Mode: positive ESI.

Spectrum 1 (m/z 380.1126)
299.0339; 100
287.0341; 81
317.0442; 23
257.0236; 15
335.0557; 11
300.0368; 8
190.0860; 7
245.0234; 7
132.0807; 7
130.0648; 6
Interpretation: Losses from the precursor: C2H7N to 335.0557. Fragments with one fitting formula: 132.0807 C9H10N+, 130.0648 C9H8N+. Candidate ion formulas, none certain: C16H23NNaO6S+ 0.10. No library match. tR 99 s.

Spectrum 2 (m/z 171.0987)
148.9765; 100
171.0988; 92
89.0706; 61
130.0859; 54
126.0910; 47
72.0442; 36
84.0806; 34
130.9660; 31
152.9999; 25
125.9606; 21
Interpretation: Fragments with one fitting formula: 130.0859 C6H12NO2+, 126.0910 C7H12NO+. No confident formula. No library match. tR 99 s.

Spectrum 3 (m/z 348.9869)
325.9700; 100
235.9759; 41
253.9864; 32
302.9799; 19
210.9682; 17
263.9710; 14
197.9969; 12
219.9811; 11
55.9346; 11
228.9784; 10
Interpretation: Likely inorganic or metal-containing ion. Confidence 0.80. tR 100 s.

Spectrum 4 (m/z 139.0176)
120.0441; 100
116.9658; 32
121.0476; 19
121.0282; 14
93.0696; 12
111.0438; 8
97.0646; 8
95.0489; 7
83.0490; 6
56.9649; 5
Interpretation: No confident formula. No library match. tR 101 s.

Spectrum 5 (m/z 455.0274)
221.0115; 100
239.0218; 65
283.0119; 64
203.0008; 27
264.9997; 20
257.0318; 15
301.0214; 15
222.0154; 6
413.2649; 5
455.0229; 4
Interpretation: Candidate ion formulas, none certain: C18H15O12S+ 0.44. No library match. tR 101 s.

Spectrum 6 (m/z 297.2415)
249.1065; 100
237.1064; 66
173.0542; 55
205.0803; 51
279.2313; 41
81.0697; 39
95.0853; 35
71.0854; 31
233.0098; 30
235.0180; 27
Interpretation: The ion is C18H33O3+. Much of the strong signal is not assigned to this ion. tR 102 s.

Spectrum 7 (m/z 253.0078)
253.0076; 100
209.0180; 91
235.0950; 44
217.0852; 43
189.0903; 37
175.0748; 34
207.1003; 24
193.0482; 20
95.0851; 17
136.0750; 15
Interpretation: Losses from the precursor: CO2 to 209.0180. No confident formula. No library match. tR 102 s.

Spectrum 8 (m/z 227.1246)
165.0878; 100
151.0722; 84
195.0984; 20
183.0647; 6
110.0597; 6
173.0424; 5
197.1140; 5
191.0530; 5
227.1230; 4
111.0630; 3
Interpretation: Losses from the precursor: CH4O to 195.0984. No confident formula. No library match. tR 103 s.

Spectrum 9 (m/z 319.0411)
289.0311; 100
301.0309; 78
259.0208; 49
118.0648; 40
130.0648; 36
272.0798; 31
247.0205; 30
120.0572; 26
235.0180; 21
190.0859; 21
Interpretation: Likely metal adduct ion. Confidence 0.62. tR 103 s.

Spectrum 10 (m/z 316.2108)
102.0911; 100 <C5H12NO+>
316.2108; 51 <precursor>
123.1165; 23 <C9H15+ (C7H15NO5 lost)>
287.0340; 11
216.1225; 10 <C10H18NO4+ (C6H12O lost)>
299.0339; 9
257.0236; 7
62.0601; 6 <C2H8NO+>
130.0648; 6 <C9H8N+ (C7H22O5 lost)>
81.0697; 5 <C6H9+>
Interpretation: Ion C16H30NO5+, likely [M+H]+ of C16H29NO5; structure open. Confidence 0.78. tR 104 s.
Candidates for C16H29NO5 [M+H]+, with the chance of each: COC(=O)CCC(=O)OCCN1C(C)(C)CC(O)CC1(C)C (17%); not listed (83%)

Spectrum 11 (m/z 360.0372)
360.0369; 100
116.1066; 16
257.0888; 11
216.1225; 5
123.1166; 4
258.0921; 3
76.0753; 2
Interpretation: Fragments with one fitting formula: 123.1166 C9H15+, 116.1066 C6H14NO+, 76.0753 C3H10NO+. No confident formula. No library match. tR 104 s.

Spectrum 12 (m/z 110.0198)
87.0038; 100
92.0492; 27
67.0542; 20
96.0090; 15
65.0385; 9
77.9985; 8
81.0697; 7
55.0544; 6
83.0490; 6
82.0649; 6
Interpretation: Fragments with one fitting formula: 65.0385 C5H5+. No confident formula. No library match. tR 105 s.

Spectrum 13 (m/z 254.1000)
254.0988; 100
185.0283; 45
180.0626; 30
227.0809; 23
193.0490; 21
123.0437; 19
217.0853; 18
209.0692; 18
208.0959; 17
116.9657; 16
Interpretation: Losses from the precursor: CH2O2 to 208.0959. No confident formula. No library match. tR 105 s.

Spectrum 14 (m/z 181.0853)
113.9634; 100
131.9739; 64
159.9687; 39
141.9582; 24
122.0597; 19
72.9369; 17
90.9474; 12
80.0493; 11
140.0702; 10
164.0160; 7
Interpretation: Ion formula probably C10H13O3+. Much of the strong signal is not assigned to this ion. tR 107 s.

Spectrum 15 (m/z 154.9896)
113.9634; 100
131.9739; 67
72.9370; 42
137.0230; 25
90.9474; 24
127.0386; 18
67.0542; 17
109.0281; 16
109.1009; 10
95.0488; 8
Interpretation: Likely iron adduct ion: FeC4H7N2O+. Confidence 0.93. tR 107 s.

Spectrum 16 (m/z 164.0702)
146.0595; 100 <C9H8NO+ (H2O lost)>
164.0698; 30 <precursor>
145.0645; 16
147.0438; 13 <C9H7O2+ (NH3 lost)>
123.0437; 11 <C7H7O2+ (C2H3N lost)>
107.0489; 11 <C7H7O+ (C2H3NO lost)>
117.0695; 8
105.0697; 7 <C8H9+ (CHNO2 lost)>
121.0281; 7 <C7H5O2+ (C2H5N lost)>
147.0627; 6
Interpretation: The ion is C9H10NO2+. This scan alone may not settle the call. Confidence 0.94. tR 108 s.

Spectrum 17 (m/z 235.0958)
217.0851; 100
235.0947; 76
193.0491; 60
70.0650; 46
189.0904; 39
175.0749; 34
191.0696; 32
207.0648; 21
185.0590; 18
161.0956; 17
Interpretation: Losses from the precursor: H2O to 217.0851, C3H6 to 193.0491, CH2O2 to 189.0904, C2H4O2 to 175.0749. Fragments with one fitting formula: 70.0650 C4H8N+. No confident formula. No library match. tR 109 s.

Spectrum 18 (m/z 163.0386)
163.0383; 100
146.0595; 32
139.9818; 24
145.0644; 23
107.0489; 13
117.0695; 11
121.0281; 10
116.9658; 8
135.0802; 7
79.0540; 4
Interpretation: Losses from the precursor: C2H2O to 121.0281. Fragments with one fitting formula: 107.0489 C7H7O+. No confident formula. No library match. tR 109 s.

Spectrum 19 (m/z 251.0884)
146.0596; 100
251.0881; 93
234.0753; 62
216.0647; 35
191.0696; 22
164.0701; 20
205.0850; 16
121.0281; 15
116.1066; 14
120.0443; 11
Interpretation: The ion is C11H16NaO5+. Another ion of the same compound would help confirm this. Much of the strong signal is not assigned to this ion. tR 111 s.

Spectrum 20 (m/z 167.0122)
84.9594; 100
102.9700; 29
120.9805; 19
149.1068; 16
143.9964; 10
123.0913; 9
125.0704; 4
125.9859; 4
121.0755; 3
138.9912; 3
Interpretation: Likely calcium adduct ion: CaC5H7N2O2+. This scan alone may not settle the call. Confidence 0.87. tR 111 s.

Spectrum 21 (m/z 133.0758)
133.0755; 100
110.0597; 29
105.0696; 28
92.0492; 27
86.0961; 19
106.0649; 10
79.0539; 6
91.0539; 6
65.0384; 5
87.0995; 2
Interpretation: The ion is C8H9N2+. tR 112 s.

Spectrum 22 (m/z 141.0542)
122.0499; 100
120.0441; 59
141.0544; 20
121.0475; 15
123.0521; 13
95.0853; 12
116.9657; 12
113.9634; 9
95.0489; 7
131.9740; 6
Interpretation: Ion formula probably C7H9O3+. Much of the strong signal is not assigned to this ion. tR 112 s.

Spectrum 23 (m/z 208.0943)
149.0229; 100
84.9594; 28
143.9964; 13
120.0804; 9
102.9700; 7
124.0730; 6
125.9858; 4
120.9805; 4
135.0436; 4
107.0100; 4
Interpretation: Ion formula probably C9H15NNaO3+. Another ion of the same compound would help confirm this. Much of the strong signal is not assigned to this ion. tR 112 s.

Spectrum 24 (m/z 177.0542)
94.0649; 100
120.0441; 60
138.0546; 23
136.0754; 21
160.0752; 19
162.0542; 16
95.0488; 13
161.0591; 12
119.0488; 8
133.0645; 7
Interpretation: The ion is C10H9O3+. This scan alone may not settle the call. Much of the strong signal is not assigned to this ion. tR 113 s.

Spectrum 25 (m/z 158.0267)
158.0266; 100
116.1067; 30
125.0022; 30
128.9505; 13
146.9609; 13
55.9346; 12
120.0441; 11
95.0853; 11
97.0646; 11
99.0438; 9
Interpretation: Ion formula probably C6H8NO2S+. This spectrum alone may not be enough to confirm it. Much of the strong signal is not assigned to this ion. tR 115 s.

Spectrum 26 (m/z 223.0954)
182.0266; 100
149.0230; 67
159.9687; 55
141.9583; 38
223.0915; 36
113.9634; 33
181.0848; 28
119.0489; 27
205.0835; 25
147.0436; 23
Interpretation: Ion C12H15O4+, likely [M+H]+ of C12H14O4; structure open. Much of the strong signal is not assigned to this ion. tR 115 s.

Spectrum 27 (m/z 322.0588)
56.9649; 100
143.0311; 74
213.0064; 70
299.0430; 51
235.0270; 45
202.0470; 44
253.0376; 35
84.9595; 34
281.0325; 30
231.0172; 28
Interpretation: Likely calcium adduct ion: CaC13H16NO6+. Confidence 0.72. tR 119 s.

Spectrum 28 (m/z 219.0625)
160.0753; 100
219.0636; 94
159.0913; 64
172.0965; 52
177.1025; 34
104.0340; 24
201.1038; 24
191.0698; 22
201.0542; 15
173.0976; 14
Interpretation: Ion formula probably C10H12NaO4+. Much of the strong signal is not assigned to this ion. tR 120 s.

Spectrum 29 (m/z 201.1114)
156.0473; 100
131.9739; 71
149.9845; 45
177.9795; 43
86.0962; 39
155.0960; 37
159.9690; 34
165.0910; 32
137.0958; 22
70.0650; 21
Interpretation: Losses from the precursor: 2 H2O to 165.0910, CH2O2 + H2O to 137.0958. Fragments with one fitting formula: 137.0958 C9H13O+, 70.0650 C4H8N+. No confident formula. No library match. tR 121 s.

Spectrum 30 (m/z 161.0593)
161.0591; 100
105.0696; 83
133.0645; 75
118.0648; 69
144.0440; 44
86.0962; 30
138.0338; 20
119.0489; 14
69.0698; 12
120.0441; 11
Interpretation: Losses from the precursor: CO to 133.0645, C2H2O to 119.0489. Fragments with one fitting formula: 105.0696 C8H9+, 86.0962 C5H12N+. No confident formula. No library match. tR 122 s.

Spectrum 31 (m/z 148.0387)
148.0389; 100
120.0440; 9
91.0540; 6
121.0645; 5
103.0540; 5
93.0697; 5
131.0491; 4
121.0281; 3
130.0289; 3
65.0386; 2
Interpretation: Ion C8H6NO2+, likely [M+H]+ of C8H5NO2; structure open. tR 123 s.

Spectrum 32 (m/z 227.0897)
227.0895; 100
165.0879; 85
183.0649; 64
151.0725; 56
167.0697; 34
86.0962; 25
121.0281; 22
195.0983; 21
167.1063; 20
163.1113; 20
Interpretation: Losses from the precursor: C2H4O2 to 167.0697. Fragments with one fitting formula: 167.1063 C10H15O2+. No confident formula. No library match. tR 124 s.

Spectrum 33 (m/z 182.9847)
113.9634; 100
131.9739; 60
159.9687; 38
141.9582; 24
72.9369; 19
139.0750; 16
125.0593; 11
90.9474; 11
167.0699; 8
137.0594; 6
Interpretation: Likely inorganic or metal-containing ion. Confidence 0.80. tR 124 s.

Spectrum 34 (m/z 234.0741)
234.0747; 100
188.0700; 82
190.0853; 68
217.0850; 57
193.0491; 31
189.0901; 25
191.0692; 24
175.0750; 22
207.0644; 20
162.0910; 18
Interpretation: Losses from the precursor: HCN to 207.0644, HNCO to 191.0692, CO2 to 190.0853, CH2O2 to 188.0700. No confident formula. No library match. tR 125 s.

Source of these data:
Organism: Alternaria
Instrument: Q Exactive
Preparation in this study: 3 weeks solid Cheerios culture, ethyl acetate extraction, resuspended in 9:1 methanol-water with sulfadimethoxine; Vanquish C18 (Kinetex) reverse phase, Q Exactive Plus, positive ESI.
Time: 3 weeks
Extract: ethyl acetate
Material: fungal culture extract
Method: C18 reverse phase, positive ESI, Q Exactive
Data set: Chemical and Genetic Fungal Diversity
